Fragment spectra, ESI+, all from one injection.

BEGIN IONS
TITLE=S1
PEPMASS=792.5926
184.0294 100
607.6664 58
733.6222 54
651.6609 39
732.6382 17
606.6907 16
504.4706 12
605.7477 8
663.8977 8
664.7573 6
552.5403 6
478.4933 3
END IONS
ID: Ion formula probably C46H83NO7P+. This scan alone may not settle the call. Retention 3355 s.

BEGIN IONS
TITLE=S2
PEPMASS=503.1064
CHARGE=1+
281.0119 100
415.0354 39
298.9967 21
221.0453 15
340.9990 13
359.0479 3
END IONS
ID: Likely siloxane background ion. This scan alone may not settle the call. (p = 0.93). Retention 3335 s.

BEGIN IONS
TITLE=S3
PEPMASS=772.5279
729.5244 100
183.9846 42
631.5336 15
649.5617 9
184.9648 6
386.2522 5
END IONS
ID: Ion formula probably C43H76NNaO7P+. This scan alone may not settle the call. Retention 3353 s.

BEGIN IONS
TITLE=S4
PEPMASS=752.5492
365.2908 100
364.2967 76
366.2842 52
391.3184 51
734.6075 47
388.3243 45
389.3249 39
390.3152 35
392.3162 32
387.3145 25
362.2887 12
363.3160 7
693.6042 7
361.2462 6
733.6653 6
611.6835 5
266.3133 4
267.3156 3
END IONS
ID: Ion formula probably C43H77NO7P+. What was isolated is the M+2 isotope of that ion. Retention 3341 s.

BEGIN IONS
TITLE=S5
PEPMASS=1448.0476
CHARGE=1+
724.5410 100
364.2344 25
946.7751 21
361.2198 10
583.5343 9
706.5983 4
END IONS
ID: Ion formula probably C82H149N2O14P2+. This ion alone may not settle the call. Some main peaks are unassigned, so the spectrum may be mixed. Retention 3328 s.

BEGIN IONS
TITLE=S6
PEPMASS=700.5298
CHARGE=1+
364.2831 100 C22H38NO3+
337.3142 30
682.5870 14
390.3087 4
END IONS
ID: Ion formula probably C39H75NO7P+. This scan alone may not settle the call. (p = 0.59). Retention 3344 s.

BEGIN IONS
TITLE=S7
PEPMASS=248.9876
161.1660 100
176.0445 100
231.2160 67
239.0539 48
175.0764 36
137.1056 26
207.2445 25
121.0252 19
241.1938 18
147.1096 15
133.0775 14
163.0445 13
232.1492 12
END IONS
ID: Likely inorganic or metal-containing ion. This scan alone may not settle the call. (p = 0.78). Retention 3339 s.

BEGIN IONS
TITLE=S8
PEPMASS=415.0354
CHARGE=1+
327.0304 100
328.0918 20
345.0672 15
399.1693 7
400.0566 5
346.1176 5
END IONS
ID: Likely inorganic or metal-containing ion. This scan alone may not settle the call. (p = 0.78). Retention 3334 s.

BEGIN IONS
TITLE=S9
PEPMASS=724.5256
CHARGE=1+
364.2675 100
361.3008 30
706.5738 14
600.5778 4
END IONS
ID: Ion formula probably C41H75NO7P+. Retention 3363 s.

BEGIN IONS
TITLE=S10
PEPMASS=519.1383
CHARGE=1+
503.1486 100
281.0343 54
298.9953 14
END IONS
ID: Likely siloxane background ion. This scan alone may not settle the call. (p = 0.93). Retention 3338 s.

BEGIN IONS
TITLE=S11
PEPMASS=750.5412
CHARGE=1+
364.3338 100
390.3348 59
387.3489 45 C26H45NO+•
732.6420 21
361.3636 13
609.6578 7
266.2879 4
END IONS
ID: Composition C43H77NO7P+; not identified further. This scan alone may not settle the call. (p = 0.95). Retention 3345 s.

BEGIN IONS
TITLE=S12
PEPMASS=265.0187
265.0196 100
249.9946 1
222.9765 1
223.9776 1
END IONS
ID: Likely inorganic or metal-containing ion. This scan alone may not settle the call. (p = 0.78). Retention 3338 s.

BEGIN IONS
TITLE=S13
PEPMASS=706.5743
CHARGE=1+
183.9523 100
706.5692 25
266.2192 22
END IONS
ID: Ion formula probably C39H81NO7P+. This scan alone may not settle the call. Some main peaks are unassigned, so the spectrum may be mixed. Retention 3343 s.

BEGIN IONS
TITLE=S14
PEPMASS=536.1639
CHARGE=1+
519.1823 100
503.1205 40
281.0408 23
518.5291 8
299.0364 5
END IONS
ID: Likely siloxane background ion. This scan alone may not settle the call. (p = 0.93). Retention 3327 s.

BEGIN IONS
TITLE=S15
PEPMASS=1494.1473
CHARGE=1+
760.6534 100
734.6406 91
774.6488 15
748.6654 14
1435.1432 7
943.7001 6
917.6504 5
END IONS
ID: Ion formula probably C80H164N2NaO16P2+. This ion alone may not settle the call. Some main peaks are unassigned, so the spectrum may be mixed. Retention 3318 s.

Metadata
Organism or sample type: Homo sapiens
MS platform: LTQ Orbitrap Velos
Sample: time: 12 hours; method: lipidomics, positive mode; treatment: MERS-CoV delta4b mutant infection; material: Calu-3 2B4 cells
Data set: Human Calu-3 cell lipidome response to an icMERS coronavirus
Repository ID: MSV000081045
